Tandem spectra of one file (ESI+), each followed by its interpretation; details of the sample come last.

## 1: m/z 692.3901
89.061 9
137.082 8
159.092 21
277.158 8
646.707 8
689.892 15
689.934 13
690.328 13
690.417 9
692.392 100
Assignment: Low-mass fragments fit 159.092 C10H11N2+, 89.061 C4H9O2+. Often a marker: 159.092 (tryptophan immonium), 89.061 (polyethylene glycol unit); isomers are possible. Formula: undetermined. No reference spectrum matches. It comes off at 3.6 min.

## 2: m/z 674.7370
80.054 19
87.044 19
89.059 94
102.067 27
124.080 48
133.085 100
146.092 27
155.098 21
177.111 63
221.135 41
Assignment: Low-mass fragments fit 89.059 C4H9O2+, 87.044 C4H7O2+. Often a marker: 89.059 (polyethylene glycol unit); isomers are possible. Formula: undetermined. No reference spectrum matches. It comes off at 4.4 min.

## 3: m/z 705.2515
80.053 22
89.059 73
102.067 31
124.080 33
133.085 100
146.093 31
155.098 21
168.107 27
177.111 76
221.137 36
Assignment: Low-mass fragments fit 89.059 C4H9O2+. Often a marker: 89.059 (polyethylene glycol unit); isomers are possible. Formula: undetermined. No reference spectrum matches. It comes off at 4.4 min.

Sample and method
Species: Homo sapiens
Acquired on: impact
Sample: extract: ethanol-water (9:1); time: day 6; method: C18 reverse phase, ESI positive, Maxis Impact HD; material: feces; clinical group: healthy
Data set: Malawi Legume Study
